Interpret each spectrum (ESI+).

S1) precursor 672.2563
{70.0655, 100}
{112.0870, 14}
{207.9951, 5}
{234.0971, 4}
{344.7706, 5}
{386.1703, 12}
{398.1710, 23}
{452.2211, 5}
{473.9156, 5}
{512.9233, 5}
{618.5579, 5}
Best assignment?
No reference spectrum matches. Tentative formulas, best first: C36H38N3O10+ (67% of fragment height). Small ions: 112.0870 C5H10N3+, 70.0655 C4H8N+. Commonly read as 70.0655 (proline immonium), though other structures fit. Eluted at 9.2 min.

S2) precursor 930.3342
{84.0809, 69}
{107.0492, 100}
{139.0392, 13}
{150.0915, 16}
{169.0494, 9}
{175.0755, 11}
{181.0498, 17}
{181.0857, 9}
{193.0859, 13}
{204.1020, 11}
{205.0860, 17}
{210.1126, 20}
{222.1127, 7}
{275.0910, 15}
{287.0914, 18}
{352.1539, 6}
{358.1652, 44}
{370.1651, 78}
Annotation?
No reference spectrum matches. No confident formula. Small ions: 150.0915 C9H12NO+, 139.0392 C7H7O3+, 107.0492 C7H7O+, 84.0809 C5H10N+. Commonly read as 84.0809 (lysine or pipecolate immonium), though other structures fit. Eluted at 11.2 min.

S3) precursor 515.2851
{70.0655, 100} = C4H8N+
{72.0811, 12} = C4H10N+
{74.0603, 8} = C3H8NO+
{84.0810, 11} = C5H10N+
{86.0601, 6} = C4H8NO+
{86.0966, 19} = C5H12N+
{91.8867, 7}
{110.0713, 11} = C5H8N3+
{127.0867, 29} = C6H11N2O+
{129.1021, 11} = C6H13N2O+
{155.0814, 26} = C7H11N2O2+
{169.1342, 7} = C9H17N2O+
{171.0759, 9} = C7H11N2O3+
{229.1548, 94} = C11H21N2O3+
{269.1237, 9}
{286.1761, 22} = C13H24N3O4+
{345.1769, 6} = C14H25N4O6+
{387.2230, 7} = C17H31N4O6+
Best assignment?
Best ion formula, uncertain: C22H39N6O8+. Eluted at 3.0 min.

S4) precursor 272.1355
{60.0561, 9}
{70.0655, 47} = C4H8N+
{72.0810, 6} = C4H10N+
{84.0809, 5} = C5H10N+
{86.0968, 15} = C5H12N+
{112.0871, 15} = C5H10N3+
{115.0864, 4} = C5H11N2O+
{129.1024, 5} = C6H13N2O+
{141.1021, 7} = C7H13N2O+
{153.0663, 4} = C7H9N2O2+
{157.1086, 4} = C6H13N4O+
{183.1240, 8} = C8H15N4O+ (C2H3NO3 lost)
{194.0925, 3} = C9H12N3O2+ (CH6N2O2 lost)
{195.0766, 24} = C9H11N2O3+ (CH7N3O lost)
{200.1508, 17} = C8H18N5O+ (C2O3 lost)
{213.0872, 37} = C9H13N2O4+ (CH5N3 lost)
{255.1093, 16} = C10H15N4O4+ (NH3 lost)
{272.1356, 100} = precursor
Identity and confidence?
Best ion formula, uncertain: C10H18N5O4+. Class: Carboxylic acids and derivatives. Eluted at 3.1 min.

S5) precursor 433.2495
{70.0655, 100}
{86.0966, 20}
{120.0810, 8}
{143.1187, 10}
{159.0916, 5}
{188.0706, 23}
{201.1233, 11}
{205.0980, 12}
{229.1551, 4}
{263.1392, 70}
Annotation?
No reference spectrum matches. Tentative formulas, best first: C27H33N2O3+ (87% of fragment height). Small ions: 120.0810 C8H10N+, 86.0966 C5H12N+, 70.0655 C4H8N+. Commonly read as 86.0966 (leucine or isoleucine immonium), 70.0655 (proline immonium), though other structures fit. Eluted at 5.2 min.

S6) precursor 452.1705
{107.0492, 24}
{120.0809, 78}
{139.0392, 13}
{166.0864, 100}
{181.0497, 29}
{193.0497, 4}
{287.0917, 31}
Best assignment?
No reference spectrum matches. Tentative formulas, best first: C25H26NO7+ (88% of fragment height); C17H30N3O9S+ (95% of fragment height). Assuming C25H26NO7+: peaks explained: 287.0917 C16H15O5+, 193.0497 C10H9O4+, 181.0497 C9H9O4+, 166.0864 C9H12NO2+, 139.0392 C7H7O3+, 120.0809 C8H10N+, 107.0492 C7H7O+. Eluted at 7.1 min.

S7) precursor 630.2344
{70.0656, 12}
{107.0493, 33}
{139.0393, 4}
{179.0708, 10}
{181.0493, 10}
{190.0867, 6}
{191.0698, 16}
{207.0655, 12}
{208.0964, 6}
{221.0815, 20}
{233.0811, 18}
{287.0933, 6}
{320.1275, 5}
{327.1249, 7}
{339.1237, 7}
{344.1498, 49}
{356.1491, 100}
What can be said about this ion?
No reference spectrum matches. Tentative formulas, best first: C35H36NO10+ (92% of fragment height). Assuming C35H36NO10+: main product ions: 356.1491 C20H22NO5+, 344.1498 C19H22NO5+, 339.1237 C20H19O5+, 320.1275 C20H18NO3+, 233.0811 C13H13O4+, 221.0815 C12H13O4+, 208.0964 C11H14NO3+, 207.0655 C11H11O4+, 191.0698 C11H11O3+, 190.0867 C11H12NO2+, 181.0493 C9H9O4+, 179.0708 C10H11O3+, 139.0393 C7H7O3+, 107.0493 C7H7O+, 70.0656 C4H8N+. Eluted at 9.2 min.

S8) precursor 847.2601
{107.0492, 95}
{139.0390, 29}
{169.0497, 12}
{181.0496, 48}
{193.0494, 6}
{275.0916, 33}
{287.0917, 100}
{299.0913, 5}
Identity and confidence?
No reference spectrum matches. No confident formula. Small ions: 169.0497 C8H9O4+, 139.0390 C7H7O3+, 107.0492 C7H7O+. Eluted at 14.0 min.

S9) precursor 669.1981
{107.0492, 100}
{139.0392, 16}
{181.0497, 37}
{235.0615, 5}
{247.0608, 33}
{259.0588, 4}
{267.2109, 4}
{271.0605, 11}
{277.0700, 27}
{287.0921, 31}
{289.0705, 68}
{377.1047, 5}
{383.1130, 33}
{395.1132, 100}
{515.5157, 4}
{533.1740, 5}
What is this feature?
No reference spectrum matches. No confident formula. Small ions: 139.0392 C7H7O3+, 107.0492 C7H7O+. Eluted at 10.5 min.

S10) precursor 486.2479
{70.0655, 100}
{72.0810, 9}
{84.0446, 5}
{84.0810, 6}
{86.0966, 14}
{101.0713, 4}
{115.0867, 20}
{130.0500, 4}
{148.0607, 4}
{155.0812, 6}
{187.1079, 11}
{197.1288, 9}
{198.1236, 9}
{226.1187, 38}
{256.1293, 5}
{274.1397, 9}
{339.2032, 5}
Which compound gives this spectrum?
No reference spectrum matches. No confident formula. Small ions: 115.0867 C5H11N2O+, 86.0966 C5H12N+, 84.0810 C5H10N+, 72.0810 C4H10N+, 70.0655 C4H8N+. Commonly read as 70.0655 (proline immonium), though other structures fit. Eluted at 2.7 min.

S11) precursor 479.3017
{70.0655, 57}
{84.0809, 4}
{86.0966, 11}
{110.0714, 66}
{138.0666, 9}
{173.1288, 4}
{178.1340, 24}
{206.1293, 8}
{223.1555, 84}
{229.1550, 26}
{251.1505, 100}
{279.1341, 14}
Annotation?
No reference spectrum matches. Tentative formulas, best first: C28H39N4O3+ (93% of fragment height). Small ions: 138.0666 C6H8N3O+, 110.0714 C5H8N3+, 86.0966 C5H12N+, 70.0655 C4H8N+. Commonly read as 110.0714 (histidine immonium), 70.0655 (proline immonium), though other structures fit. Eluted at 3.2 min.

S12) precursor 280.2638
{55.0548, 28} = C4H7+
{57.0704, 26} = C4H9+
{67.0547, 42} = C5H7+
{69.0703, 55} = C5H9+
{81.0701, 87} = C6H9+
{83.0857, 53} = C6H11+
{95.0856, 100} = C7H11+
{97.1014, 41} = C7H13+
{109.1013, 62} = C8H13+
{119.0857, 24} = C9H11+
{121.1012, 31} = C9H13+
{123.1168, 29} = C9H15+
{133.1012, 28} = C10H13+
{147.1170, 25} = C11H15+
{149.1329, 24} = C11H17+
{245.2265, 82} = C18H29+ (H2O + NH3 lost)
{263.2368, 95} = C18H31O+ (NH3 lost)
{280.2634, 76} = precursor
Which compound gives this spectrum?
Tentatively the lipid FA 18:2 amide (C18H33NO, [M+H]+). Eluted at 11.6 min.

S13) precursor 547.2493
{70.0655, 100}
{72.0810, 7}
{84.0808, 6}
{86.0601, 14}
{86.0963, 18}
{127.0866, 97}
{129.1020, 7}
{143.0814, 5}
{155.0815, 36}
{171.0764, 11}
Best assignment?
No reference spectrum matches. Tentative formulas, best first: C24H39N2O12+ (90% of fragment height). Small ions: 171.0764 C7H11N2O3+, 155.0815 C7H11N2O2+, 129.1020 C6H13N2O+, 127.0866 C6H11N2O+, 86.0963 C5H12N+, 86.0601 C4H8NO+, 84.0808 C5H10N+, 72.0810 C4H10N+, 70.0655 C4H8N+. Commonly read as 86.0963 (leucine or isoleucine immonium), 70.0655 (proline immonium), though other structures fit. Eluted at 3.0 min.

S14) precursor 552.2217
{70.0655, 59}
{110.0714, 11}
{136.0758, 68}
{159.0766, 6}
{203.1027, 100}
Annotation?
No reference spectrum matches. No confident formula. Small ions: 159.0766 C6H11N2O3+, 136.0758 C8H10NO+, 110.0714 C5H8N3+, 70.0655 C4H8N+. Commonly read as 136.0758 (tyrosine immonium), 70.0655 (proline immonium), though other structures fit. Eluted at 1.5 min.

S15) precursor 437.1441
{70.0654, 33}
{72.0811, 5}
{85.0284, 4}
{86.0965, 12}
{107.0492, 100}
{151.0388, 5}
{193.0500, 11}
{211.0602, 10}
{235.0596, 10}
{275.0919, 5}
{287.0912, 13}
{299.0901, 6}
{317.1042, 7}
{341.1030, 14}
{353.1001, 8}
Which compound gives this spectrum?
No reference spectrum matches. Tentative formulas, best first: C20H22N4NaO6+ (91% of fragment height). Small ions: 107.0492 C7H7O+, 86.0965 C5H12N+, 72.0811 C4H10N+, 70.0654 C4H8N+. Commonly read as 70.0654 (proline immonium), though other structures fit. Eluted at 5.7 min.

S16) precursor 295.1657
{86.0965, 100} = C5H12N+
{136.0758, 29} = C8H10NO+
{165.0547, 5} = C9H9O3+
{182.0812, 12} = C9H12NO3+
{295.1653, 5} = precursor
What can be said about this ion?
[M+H]+ of C15H22N2O4; a weak lead is H-Leu-Tyr-OH, CC(C)CC(N)C(=O)NC(Cc1ccc(O)cc1)C(=O)O or something close to it. Class: Carboxylic acids and derivatives. Eluted at 1.6 min.
Possible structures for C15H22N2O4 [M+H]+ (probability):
  H-Leu-Tyr-OH, CC(C)CC(N)C(=O)NC(Cc1ccc(O)cc1)C(=O)O: 0.65
  Ile-Tyr, CCC(C)C(N)C(=O)NC(Cc1ccc(O)cc1)C(=O)O: 0.11
  not listed: 0.24

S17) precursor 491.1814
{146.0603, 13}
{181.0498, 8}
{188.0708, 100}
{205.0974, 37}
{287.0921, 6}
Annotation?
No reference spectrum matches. Tentative formulas, best first: C27H27N2O7+ (91% of fragment height). Eluted at 6.8 min.

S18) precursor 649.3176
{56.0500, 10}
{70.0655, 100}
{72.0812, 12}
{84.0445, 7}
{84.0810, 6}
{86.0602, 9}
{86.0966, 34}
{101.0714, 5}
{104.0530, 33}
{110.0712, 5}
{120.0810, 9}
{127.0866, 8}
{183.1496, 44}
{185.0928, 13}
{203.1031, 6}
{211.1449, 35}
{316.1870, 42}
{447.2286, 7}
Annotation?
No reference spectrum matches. No confident formula. Small ions: 127.0866 C6H11N2O+, 120.0810 C8H10N+, 110.0712 C5H8N3+, 101.0714 C4H9N2O+, 86.0966 C5H12N+, 86.0602 C4H8NO+, 84.0810 C5H10N+, 84.0445 C4H6NO+, 72.0812 C4H10N+, 70.0655 C4H8N+, 56.0500 C3H6N+. Commonly read as 86.0966 (leucine or isoleucine immonium), 70.0655 (proline immonium), though other structures fit. Eluted at 3.8 min.

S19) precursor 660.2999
{70.0655, 100} = C4H8N+
{72.0812, 11} = C4H10N+
{86.0602, 33} = C4H8NO+
{86.0966, 26} = C5H12N+
{91.8900, 7}
{104.0527, 6}
{120.0807, 8} = C8H10N+
{127.0867, 93} = C6H11N2O+
{143.0824, 12} = C6H11N2O2+
{155.0817, 29} = C7H11N2O2+
{171.0765, 22} = C7H11N2O3+
{189.0863, 21} = C7H13N2O4+
{215.1385, 10} = C10H19N2O3+
{229.1342, 10} = C14H17N2O+
{257.1270, 6}
{290.1513, 6}
{472.2192, 11}
{547.0269, 6}
Annotation?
Best ion formula, uncertain: C30H42N7O10+. Eluted at 3.5 min.

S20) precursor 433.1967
{70.0655, 30} = C4H8N+
{84.0810, 37} = C5H10N+
{86.0966, 13} = C5H12N+
{107.0491, 5} = C7H7O+
{116.0706, 10} = C5H10NO2+
{120.0812, 4} = C8H10N+
{127.0865, 5} = C6H11N2O+
{129.1024, 7} = C6H13N2O+
{130.0864, 68} = C6H12NO2+
{139.0392, 5} = C7H7O3+
{147.1129, 100} = C6H15N2O2+
{155.0814, 8} = C7H11N2O2+
{181.0498, 9} = C9H9O4+
{229.1546, 5} = C11H21N2O3+
{287.0914, 7} = C16H15O5+
Best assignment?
Best ion formula, uncertain: C22H29N2O7+. Eluted at 4.7 min.

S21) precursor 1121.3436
{107.0492, 30} = C7H7O+
{139.0390, 25} = C7H7O3+
{181.0497, 41} = C9H9O4+
{193.0497, 6} = C10H9O4+
{275.0918, 8} = C15H15O5+
{287.0917, 100} = C16H15O5+
Which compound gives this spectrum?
Ion C62H57O20+, likely [2M+H]+ of C31H28O10; structure open. Another ion of the same compound would help confirm this. Eluted at 10.7 min.

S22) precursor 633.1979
{107.0494, 28} = C7H7O+
{127.0394, 17} = C6H7O3+
{139.0392, 72} = C7H7O3+
{159.0443, 12} = C10H7O2+
{161.0598, 51} = C10H9O2+
{175.0755, 51} = C11H11O2+
{181.0495, 45} = C9H9O4+
{201.0552, 6} = C12H9O3+
{203.0704, 100} = C12H11O3+
{287.0919, 48} = C16H15O5+
{329.1020, 11} = C18H17O6+
{341.1026, 43} = C19H17O6+
{347.1149, 7}
{359.1145, 24}
{451.7410, 4}
Annotation?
Ion C34H33O12+, likely [M+H]+ of C34H32O12; structure open. Eluted at 10.5 min.

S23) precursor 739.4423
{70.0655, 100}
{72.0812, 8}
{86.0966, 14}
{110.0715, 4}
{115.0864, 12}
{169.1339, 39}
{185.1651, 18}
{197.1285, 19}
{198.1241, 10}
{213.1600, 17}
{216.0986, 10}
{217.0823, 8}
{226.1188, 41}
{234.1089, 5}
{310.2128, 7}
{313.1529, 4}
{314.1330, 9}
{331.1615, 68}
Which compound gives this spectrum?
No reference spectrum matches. No confident formula. Small ions: 169.1339 C9H17N2O+, 115.0864 C5H11N2O+, 86.0966 C5H12N+, 72.0812 C4H10N+, 70.0655 C4H8N+. Commonly read as 70.0655 (proline immonium), though other structures fit. Eluted at 4.1 min.

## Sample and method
Instrument: Q Exactive
Preparation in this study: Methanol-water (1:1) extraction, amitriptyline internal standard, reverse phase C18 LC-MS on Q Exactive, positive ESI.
Treatment: phloretin
Extract: methanol-water (1:1)
Medium: diluted BHI
Time: 6 h
Run type: medium control
Setting: anaerobic
Method: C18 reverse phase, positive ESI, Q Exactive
Study: Bacteroides thetaiotaomicron
